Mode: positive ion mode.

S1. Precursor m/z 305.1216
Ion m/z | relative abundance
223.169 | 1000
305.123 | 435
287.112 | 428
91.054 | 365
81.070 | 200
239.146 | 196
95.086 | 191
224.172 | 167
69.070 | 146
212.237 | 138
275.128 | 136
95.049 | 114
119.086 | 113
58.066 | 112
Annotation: Neutral losses: H2O to 287.112. Fragments with one fitting formula: 119.086 C9H11+, 95.086 C7H11+, 91.054 C7H7+, 81.070 C6H9+, 69.070 C5H9+, 58.066 C3H8N+. Commonly read as 91.054 (benzyl or tropylium), though other structures fit. No formula scored well. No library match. It comes off at 5.2 min.

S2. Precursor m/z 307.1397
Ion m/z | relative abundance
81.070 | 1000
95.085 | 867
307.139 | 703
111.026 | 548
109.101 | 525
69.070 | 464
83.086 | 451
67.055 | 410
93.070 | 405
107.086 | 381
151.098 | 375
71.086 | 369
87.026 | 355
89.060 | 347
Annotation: Best ion formula, uncertain: C13H23O8+. The call may need more than this one scan. (p = 0.68). It comes off at 5.2 min.
Fragment ions: 307.139 precursor | 109.101 C8H13+ | 107.086 C8H11+ | 95.085 C7H11+ | 93.070 C7H9+ | 89.060 C4H9O2+ | 83.086 C6H11+ | 81.070 C6H9+ | 71.086 C5H11+ | 69.070 C5H9+ | 67.055 C5H7+

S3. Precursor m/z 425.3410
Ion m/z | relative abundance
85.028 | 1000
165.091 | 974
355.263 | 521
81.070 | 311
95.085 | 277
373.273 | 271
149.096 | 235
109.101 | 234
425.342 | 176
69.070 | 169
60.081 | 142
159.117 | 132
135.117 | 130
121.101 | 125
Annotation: [M+H]+ of C29H44O2; a weak lead is alpha-Tocotrienol, CC(C)=CCCC(C)=CCCC(C)=CCCC1(C)CCc2c(C)c(O)c(C)c(C)c2O1 or something close to it. Likely class: Prenol lipids. (p = 0.52). It comes off at 5.3 min.
Possible structures for C29H44O2 [M+H]+ (probability): alpha-Tocotrienol, CC(C)=CCCC(C)=CCCC(C)=CCCC1(C)CCc2c(C)c(O)c(C)c(C)c2O1, p=0.42 | C=C(CCC=C(C)CCC=C(C)CCC=C(C)C)CCc1c(C)c(O)c(C)c(C)c1O, p=0.06 | C=CC(=C(C)CCC=C(C)CCCC(C)C)C1(C)CCc2c(C)c(O)c(C)c(C)c2O1, p=0.04 | none of these, p=0.48
Fragment ions: 425.342 precursor | 355.263 C24H35O2+ | 165.091 C10H13O2+ | 159.117 C12H15+ | 149.096 C10H13O+ | 135.117 C10H15+ | 109.101 C8H13+ | 95.085 C7H11+ | 85.028 C4H5O2+ | 81.070 C6H9+ | 69.070 C5H9+

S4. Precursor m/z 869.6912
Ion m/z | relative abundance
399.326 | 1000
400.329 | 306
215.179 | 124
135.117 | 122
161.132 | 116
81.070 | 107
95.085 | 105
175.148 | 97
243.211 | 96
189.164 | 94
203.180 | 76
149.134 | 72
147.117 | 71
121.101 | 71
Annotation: Best ion formula, uncertain: C54H93O8+. (p = 0.86). It comes off at 5.4 min.
Possible structures for C27H46O4 [2M+H]+ (probability): 3beta,7beta-Dihydroxy-5beta-cholestan-26-oic acid, CC(CCCC(C)C1CCC2C3C(O)CC4CC(O)CCC4(C)C3CCC12C)C(=O)O, p=0.30 | none of these, p=0.70
Fragment ions: 399.326 C27H43O2+ | 243.211 C18H27+ | 215.179 C16H23+ | 203.180 C15H23+ | 189.164 C14H21+ | 175.148 C13H19+ | 161.132 C12H17+ | 147.117 C11H15+ | 135.117 C10H15+ | 95.085 C7H11+ | 81.070 C6H9+

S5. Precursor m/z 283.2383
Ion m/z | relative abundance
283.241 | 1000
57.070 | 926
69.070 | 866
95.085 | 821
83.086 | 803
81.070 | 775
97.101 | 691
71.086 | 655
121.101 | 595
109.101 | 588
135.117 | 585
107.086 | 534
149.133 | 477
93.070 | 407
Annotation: Fragments with one fitting formula: 149.133 C11H17+, 135.117 C10H15+, 109.101 C8H13+, 107.086 C8H11+, 97.101 C7H13+, 95.085 C7H11+, 93.070 C7H9+, 83.086 C6H11+, 81.070 C6H9+, 71.086 C5H11+, 69.070 C5H9+, 57.070 C4H9+. Formula candidates: C16H31N2O2+ (100% of fragment height). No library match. It comes off at 5.4 min.

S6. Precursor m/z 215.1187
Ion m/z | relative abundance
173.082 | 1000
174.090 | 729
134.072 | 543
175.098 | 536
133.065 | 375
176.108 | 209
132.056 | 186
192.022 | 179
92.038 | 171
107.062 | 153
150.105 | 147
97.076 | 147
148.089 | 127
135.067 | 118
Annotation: Formula candidates: C13H15N2O+ (91% of fragment height). The first would be C13H14N2O as [M+H]+. If C13H15N2O+: main product ions: 176.108 C11H14NO+, 174.090 C11H12NO+, 133.065 C9H9O+, 97.076 C5H9N2+. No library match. It comes off at 7.6 min.

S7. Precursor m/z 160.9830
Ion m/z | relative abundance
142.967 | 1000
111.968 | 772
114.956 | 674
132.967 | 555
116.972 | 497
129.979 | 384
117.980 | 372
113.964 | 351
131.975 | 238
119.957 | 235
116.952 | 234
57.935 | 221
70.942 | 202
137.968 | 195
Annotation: Likely inorganic or metal-containing ion. (p = 0.80). It comes off at 7.8 min.

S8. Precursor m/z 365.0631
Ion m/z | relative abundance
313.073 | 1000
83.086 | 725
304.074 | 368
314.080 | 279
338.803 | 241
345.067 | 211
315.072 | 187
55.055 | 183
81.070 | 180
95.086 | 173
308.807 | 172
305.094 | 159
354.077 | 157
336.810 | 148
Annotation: Fragments with one fitting formula: 95.086 C7H11+, 83.086 C6H11+, 81.070 C6H9+, 55.055 C4H7+. No formula scored well. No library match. It comes off at 7.9 min.

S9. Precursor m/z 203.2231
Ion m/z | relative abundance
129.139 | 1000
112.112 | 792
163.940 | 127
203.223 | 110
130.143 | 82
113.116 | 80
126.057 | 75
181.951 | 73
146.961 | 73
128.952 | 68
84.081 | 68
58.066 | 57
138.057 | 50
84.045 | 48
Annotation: Likely Spermine, NCCCNCCCCNCCCN (C10H26N4, [M+H]+). Likely class: Organonitrogen compounds. (p = 0.89). It comes off at 8.5 min.
Possible structures for C10H26N4 [M+H]+ (probability): Spermine, NCCCNCCCCNCCCN, p=0.89 | none of these, p=0.11
Fragment ions: 203.223 precursor | 129.139 C7H17N2+ (*CCCCNCCCN) | 84.081 C5H10N+ | 58.066 C3H8N+

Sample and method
Sample origin: Mus musculus
Mass spectrometer: Q-Exactive
Preparation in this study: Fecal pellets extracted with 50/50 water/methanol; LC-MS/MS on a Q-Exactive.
Setting: On counter
Dose: 4 weeks
Latitude and longitude as deposited: 32.84 N, 117.26 W
Cage: 12
Material: feces
Genotype: LDLR knockout
Extract: 50/50 water/methanol
Medium: high-fat diet
Time: collection 4
Treatment: room air control
Data set: Mouse Fecal Metabolites
